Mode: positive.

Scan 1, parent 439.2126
83.0496 4
109.1007 4 C8H13+
121.0643 8 C8H9O+
121.1007 4 C9H13+
131.0854 7 C10H11+
135.0798 4
149.0959 32 C10H13O+
150.0989 3
159.0799 4
177.0910 58 C11H13O2+
178.0943 7
187.1116 4
189.1272 9 C13H17O+
190.0863 3
199.1124 3
201.0910 13 C13H13O2+
202.0974 5
215.1070 9 C14H15O2+
217.1223 27 C14H17O2+
218.1253 4
219.1378 3
221.0805 5 C12H13O4+
243.1018 28 C15H15O3+ (C11H16O3 lost)
244.1053 4
263.1282 10 C15H19O4+ (C11H12O2 lost)
289.1076 100 C16H17O5+ (C10H14O lost)
290.1111 18
375.1956 3
ID: C26H31O6+; most likely C26H30O6 as [M+H]+. No structure assigned. Elutes at 322 s.

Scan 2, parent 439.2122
83.0492 4 C5H7O+
93.0696 3
107.0491 3
109.1005 5 C8H13+
121.0642 11 C8H9O+
121.1007 4 C9H13+
131.0856 9 C10H11+
135.0434 3
135.0799 4
149.0957 34 C10H13O+
150.0990 4
159.0794 4
177.0907 63 C11H13O2+
178.0940 8
187.1119 4
189.1277 9 C13H17O+
199.1118 4
201.0909 15 C13H13O2+
202.0975 6
215.1062 9 C14H15O2+
217.1224 28 C14H17O2+
218.1262 4
221.0813 5 C12H13O4+
243.1017 25 C15H15O3+ (C11H16O3 lost)
244.1050 3
263.1279 10 C15H19O4+ (C11H12O2 lost)
289.1075 100 C16H17O5+ (C10H14O lost)
290.1104 16
ID: C26H31O6+; most likely C26H30O6 as [M+H]+. No structure assigned. Elutes at 322 s.

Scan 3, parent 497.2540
81.0698 15 C6H9+
83.0495 11 C5H7O+
107.0848 25 C8H11+
135.0437 11 C8H7O2+
135.0797 34 C9H11O+
149.0959 67 C10H13O+
151.1113 11 C10H15O+
175.0750 9 C11H11O2+
177.0908 100 C11H13O2+
178.0949 15
203.0701 52 C12H11O3+
204.0736 11
217.1226 28 C14H17O2+
219.1373 10 C14H19O2+
221.0808 21 C12H13O4+
233.0797 16 C13H13O4+
235.1330 23 C14H19O3+
245.1179 42 C15H17O3+
259.1353 11
261.1494 28 C16H21O3+
273.1125 43 C16H17O4+
274.1168 9
287.1285 14 C17H19O4+
356.1611 46 C21H24O5+•
357.1679 13 C21H25O5+ (C8H12O2 lost)
381.1715 14
437.2329 29 C27H33O5+ (C2H4O2 lost)
438.2394 10
ID: Tentative composition C29H37O7+. Elutes at 323 s.

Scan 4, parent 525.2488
83.0495 17 C5H7O+
107.0853 27 C8H11+
135.0798 40 C9H11O+
147.0804 16 C10H11O+
149.0956 70 C10H13O+
163.0386 17 C9H7O3+
175.0753 43 C11H11O2+
177.0905 79 C11H13O2+
191.0702 16 C11H11O3+
203.0703 100 C12H11O3+
203.1071 27 C13H15O2+
205.0860 20 C12H13O3+
217.1219 25 C14H17O2+
221.0809 20 C12H13O4+
229.0857 19 C14H13O3+
231.1022 23 C14H15O3+
243.1377 19 C16H19O2+
245.1176 64 C15H17O3+
267.1377 15 C18H19O2+
271.1332 73 C17H19O3+
283.1334 15 C18H19O3+
285.1487 44 C18H21O3+
287.1645 13 C18H23O3+
295.1336 15 C19H19O3+
297.1484 13 C19H21O3+
313.1430 31 C19H21O4+
401.1754 17
461.2334 25 C29H33O5+ (CH2O2 + H2O lost)
ID: Tentative composition C30H37O8+. Elutes at 323 s.

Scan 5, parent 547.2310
177.0904 4
195.0649 10 C10H11O4+
196.0683 5
203.0703 5 C12H11O3+
233.0806 7 C13H13O4+
241.1201 11 C14H18NaO2+
245.1196 4
251.0915 6 C13H15O5+
267.0990 4 C15H16NaO3+
283.0946 47
284.0982 9
285.1100 100
286.1135 17
293.1137 7 C17H18NaO3+
309.1472 5 C20H21O3+
457.2356 3
459.2515 18
460.2557 5
483.2139 3
485.2311 11 C29H34NaO5+ (CH2O3 lost)
501.2263 14 C29H34NaO6+ (CH2O2 lost)
502.2299 4
503.2416 16 C29H36NaO6+ (CO2 lost)
504.2454 5
527.2041 5
529.2214 6 C30H34NaO7+ (H2O lost)
545.2158 77
547.2305 42 C30H36NaO8+ (precursor)
ID: Tentative composition C30H36NaO8+. This ion alone may not settle the call. Elutes at 323 s.

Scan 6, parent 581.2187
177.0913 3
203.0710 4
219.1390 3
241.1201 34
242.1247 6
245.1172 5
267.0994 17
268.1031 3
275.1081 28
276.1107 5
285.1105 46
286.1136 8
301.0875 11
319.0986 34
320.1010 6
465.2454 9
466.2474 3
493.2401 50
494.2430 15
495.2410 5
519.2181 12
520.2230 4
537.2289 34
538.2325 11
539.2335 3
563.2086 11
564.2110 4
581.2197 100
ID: Neutral losses: H2O to 563.2086, CO2 to 537.2289. No formula scored well. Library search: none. Elutes at 326 s.

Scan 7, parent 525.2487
83.0485 18 C5H7O+
107.0847 28 C8H11+
135.0798 51 C9H11O+
147.0805 25 C10H11O+
149.0959 50 C10H13O+
163.0744 24 C10H11O2+
175.0743 40 C11H11O2+
177.0909 85 C11H13O2+
189.0903 21 C12H13O2+
203.0701 100 C12H11O3+
203.1090 32
204.0749 16
204.1029 16
205.0864 19 C12H13O3+
217.1216 22 C14H17O2+
219.1127 49
229.0854 19 C14H13O3+
231.1022 35 C14H15O3+
233.0802 44 C13H13O4+
243.1368 23 C16H19O2+
245.1170 61 C15H17O3+
251.0914 36 C13H15O5+
257.1548 16
271.1328 100 C17H19O3+
285.1498 67
287.1635 21 C18H23O3+
313.1436 47 C19H21O4+
461.2298 21 C29H33O5+ (CH2O2 + H2O lost)
ID: Tentative composition C30H37O8+. Elutes at 330 s.

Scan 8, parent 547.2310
137.0952 6 C9H13O+
203.0705 12 C12H11O3+
204.1057 7
205.0863 7 C12H13O3+
233.0800 100 C13H13O4+
234.0835 15
241.1192 11 C14H18NaO2+
245.1147 6 C13H18NaO3+
251.0913 93 C13H15O5+
252.0943 9
267.1359 6
283.0930 7 C15H16NaO4+
284.1017 6
285.1099 34
286.1138 7
293.1140 14 C17H18NaO3+
309.1470 11
315.0682 8
441.2417 6
459.2513 28
460.2531 13
485.2327 18
486.2326 7
503.2423 22
504.2439 9
529.2194 14 C30H34NaO7+ (H2O lost)
545.2185 8
547.2308 47 C30H36NaO8+ (precursor)
ID: C30H36NaO8+; most likely C30H36O8 as [M+Na]+. No structure assigned. This ion alone may not settle the call. Elutes at 331 s.

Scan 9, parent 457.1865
135.0800 5 C9H11O+
137.0602 2
149.0593 3
163.0753 2
177.0918 4
189.0903 12 C12H13O2+
191.0689 4
191.1066 8 C12H15O2+
201.0914 4
205.0860 37 C12H13O3+
206.0896 6
207.1014 90 C12H15O3+
208.1053 14
217.0854 4 C13H13O3+
219.1019 100 C13H15O3+
219.1358 3
220.1050 15
221.0809 23 C12H13O4+
223.0968 13 C12H15O4+
233.0809 44 C13H13O4+
234.0840 6
235.0967 75 C13H15O4+
236.1009 9
251.0919 19 C13H15O5+
252.0967 4
439.1768 9
440.1799 3
457.1885 7 C25H29O8+ (precursor)
ID: C25H29O8+; most likely C25H28O8 as [M+H]+. No structure assigned. Class: Prenol lipids. Elutes at 332 s.

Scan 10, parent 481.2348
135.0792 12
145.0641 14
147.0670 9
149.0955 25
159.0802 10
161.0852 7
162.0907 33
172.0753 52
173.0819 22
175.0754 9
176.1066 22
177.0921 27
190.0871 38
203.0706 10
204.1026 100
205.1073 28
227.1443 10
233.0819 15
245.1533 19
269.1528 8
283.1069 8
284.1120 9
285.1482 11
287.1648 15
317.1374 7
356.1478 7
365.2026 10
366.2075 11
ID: No formula scored well. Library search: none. Elutes at 332 s.

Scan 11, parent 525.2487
83.0489 15 C5H7O+
107.0849 26 C8H11+
135.0798 35 C9H11O+
147.0800 17 C10H11O+
149.0588 16 C9H9O2+
149.0959 31 C10H13O+
163.0387 15 C9H7O3+
175.0753 43 C11H11O2+
177.0905 77 C11H13O2+
191.0702 12 C11H11O3+
203.0698 100 C12H11O3+
203.1056 30 C13H15O2+
204.0732 14
217.1223 24 C14H17O2+
221.0806 17 C12H13O4+
229.0856 22 C14H13O3+
229.1229 13 C15H17O2+
231.1019 30 C14H15O3+
243.1371 19 C16H19O2+
245.1170 70 C15H17O3+
267.1372 14 C18H19O2+
271.1326 78 C17H19O3+
272.1372 15
285.1484 35 C18H21O3+
295.1321 15 C19H19O3+
313.1439 36 C19H21O4+
443.2237 12
461.2331 21 C29H33O5+ (CH2O2 + H2O lost)
ID: Tentative composition C30H37O8+. Elutes at 334 s.

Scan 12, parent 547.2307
203.0704 3
205.0847 2
233.0805 100 C13H13O4+
234.0837 11
241.1198 10 C14H18NaO2+
245.1178 4
251.0914 73 C13H15O5+
252.0944 11
265.1073 3
267.1008 4
267.1360 3
285.1097 38 C15H18NaO4+
286.1130 5
293.1136 7 C17H18NaO3+
309.1458 6 C18H22NaO3+
431.2529 3
459.2505 16
460.2549 6
485.2300 10 C29H34NaO5+ (CH2O3 lost)
486.2304 3
503.2412 17 C29H36NaO6+ (CO2 lost)
504.2428 6
529.2179 5 C30H34NaO7+ (H2O lost)
547.2314 29 C30H36NaO8+ (precursor)
ID: C30H36NaO8+; most likely C30H36O8 as [M+Na]+. No structure assigned. This ion alone may not settle the call. Elutes at 334 s.

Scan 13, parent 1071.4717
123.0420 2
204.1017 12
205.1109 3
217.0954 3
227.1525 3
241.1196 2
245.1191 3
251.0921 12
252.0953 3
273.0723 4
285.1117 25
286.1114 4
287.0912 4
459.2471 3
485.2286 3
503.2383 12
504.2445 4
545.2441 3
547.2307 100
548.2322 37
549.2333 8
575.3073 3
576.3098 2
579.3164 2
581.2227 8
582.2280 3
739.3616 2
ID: Tentative composition C60H72NaO16+. This ion alone may not settle the call. Some main peaks are unassigned, so the spectrum may be mixed. Elutes at 335 s.

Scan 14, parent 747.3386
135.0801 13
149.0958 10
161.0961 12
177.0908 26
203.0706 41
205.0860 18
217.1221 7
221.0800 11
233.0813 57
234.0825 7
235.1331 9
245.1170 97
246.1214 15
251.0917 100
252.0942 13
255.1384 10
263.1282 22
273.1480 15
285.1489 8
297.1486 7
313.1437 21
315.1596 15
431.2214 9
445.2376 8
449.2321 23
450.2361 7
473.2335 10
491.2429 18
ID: Fragments with one fitting formula: 149.0958 C10H13O+. Candidate ion formulas, none certain: C42H51O12+ (score 0.28, explains 96%). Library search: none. Elutes at 338 s.

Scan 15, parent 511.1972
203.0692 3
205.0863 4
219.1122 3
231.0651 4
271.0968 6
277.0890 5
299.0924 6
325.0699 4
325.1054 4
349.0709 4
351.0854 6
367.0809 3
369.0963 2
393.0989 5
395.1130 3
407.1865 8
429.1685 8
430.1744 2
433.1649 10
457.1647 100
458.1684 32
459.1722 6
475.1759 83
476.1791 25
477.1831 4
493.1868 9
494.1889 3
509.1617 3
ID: Neutral losses: 2 H2O to 475.1759, 3 H2O to 457.1647. Candidate ion formulas, none certain: C29H27N4O5+ (score 0.18, explains 86%); C26H28FN4O6+ (score 0.17, explains 93%). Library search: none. Elutes at 343 s.

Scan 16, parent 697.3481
149.0952 9 C10H13O+
175.1112 9 C12H15O+
177.0914 10 C11H13O2+
217.1222 13 C14H17O2+
219.1385 7 C14H19O2+
245.1160 7 C15H17O3+
289.1068 15 C16H17O5+
313.1543 7 C18H21N2O3+
351.1720 7 C26H23O+
395.2212 28 C25H31O4+
445.1992 9 C28H29O5+
485.2436 36
486.2475 11
503.2569 6 C35H35O3+ (C6H14N2O5 lost)
527.2546 6 C32H35N2O5+ (C9H14O3 lost)
607.3549 8 C39H47N2O4+ (C2H2O4 lost)
633.3327 20 C40H45N2O5+ (CH2O2 + H2O lost)
634.3386 7
635.3481 40 C40H47N2O5+ (CH2O3 lost)
636.3507 18
653.3582 7 C40H49N2O6+ (CO2 lost)
661.3276 81 C41H45N2O6+ (2 H2O lost)
662.3312 39
663.3345 9
679.3389 100 C41H47N2O7+ (H2O lost)
680.3431 44
681.3464 16
697.3502 31 C41H49N2O8+ (precursor)
ID: Tentative composition C41H49N2O8+. Elutes at 347 s.

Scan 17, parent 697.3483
177.0903 3
204.1025 5 C12H14NO2+
217.1222 4
289.1058 3
351.1705 7 C21H23N2O3+
395.2207 3
444.2399 4
457.2484 4 C29H33N2O3+
485.2433 38 C30H33N2O4+
486.2478 12
501.2725 6 C31H37N2O4+ (C10H12O4 lost)
503.2509 7 C30H35N2O5+ (C11H14O3 lost)
527.2539 7 C32H35N2O5+ (C9H14O3 lost)
607.3538 7 C39H47N2O4+ (C2H2O4 lost)
633.3328 19 C40H45N2O5+ (CH2O2 + H2O lost)
634.3383 7
635.3478 48 C40H47N2O5+ (CH2O3 lost)
636.3513 20
637.3547 4
651.3449 5 C40H47N2O6+ (CH2O2 lost)
653.3604 8 C40H49N2O6+ (CO2 lost)
661.3278 81 C41H45N2O6+ (2 H2O lost)
662.3303 34
663.3366 9
679.3387 100 C41H47N2O7+ (H2O lost)
680.3417 44
681.3440 12
697.3489 33 C41H49N2O8+ (precursor)
ID: Tentative composition C41H49N2O8+. Elutes at 348 s.

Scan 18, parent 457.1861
135.0785 6
137.0569 5
163.0732 4
165.0868 4
177.0900 11 C11H13O2+
189.0903 12 C12H13O2+
190.0946 5
191.1053 13 C12H15O2+
197.0776 5
205.0854 36 C12H13O3+
206.0887 6
207.1010 91 C12H15O3+
208.1059 17
217.0829 6
219.1005 100 C13H15O3+
220.1054 19
221.0808 22 C12H13O4+
223.0954 13 C12H15O4+
233.0807 52 C13H13O4+
234.0838 5
235.0955 59 C13H15O4+
236.0997 11
250.1025 4
251.0903 13 C13H15O5+
252.0896 5
255.1201 5
439.1757 7 C25H27O7+ (H2O lost)
457.1899 9 C25H29O8+ (precursor)
ID: C25H29O8+; most likely C25H28O8 as [M+H]+. No structure assigned. Elutes at 355 s.

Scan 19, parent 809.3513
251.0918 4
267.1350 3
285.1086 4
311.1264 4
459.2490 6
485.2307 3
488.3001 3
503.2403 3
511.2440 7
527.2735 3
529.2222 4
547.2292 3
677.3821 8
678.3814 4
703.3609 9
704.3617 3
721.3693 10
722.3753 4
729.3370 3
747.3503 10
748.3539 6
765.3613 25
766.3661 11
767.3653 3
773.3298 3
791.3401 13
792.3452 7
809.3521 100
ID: Neutral losses: H2O to 791.3401, 2 H2O to 773.3298, CO2 to 765.3613. No formula scored well. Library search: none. Elutes at 358 s.

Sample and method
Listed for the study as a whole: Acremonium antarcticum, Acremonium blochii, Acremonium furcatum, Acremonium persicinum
Acquired on: impact HD
Study design: Fungal isolates from a culture collection were grown on a Cheerios-based medium and profiled by LC-MS/MS for molecular networking. The runs include many fungal isolates, medium-only Cheerios controls, blanks and pooled QC.
Preparation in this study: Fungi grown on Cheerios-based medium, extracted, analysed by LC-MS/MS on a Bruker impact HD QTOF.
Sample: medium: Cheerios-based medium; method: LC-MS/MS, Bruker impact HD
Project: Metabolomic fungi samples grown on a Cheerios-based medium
Tags: Metabolomic, fungi, Microbes, Cheerios
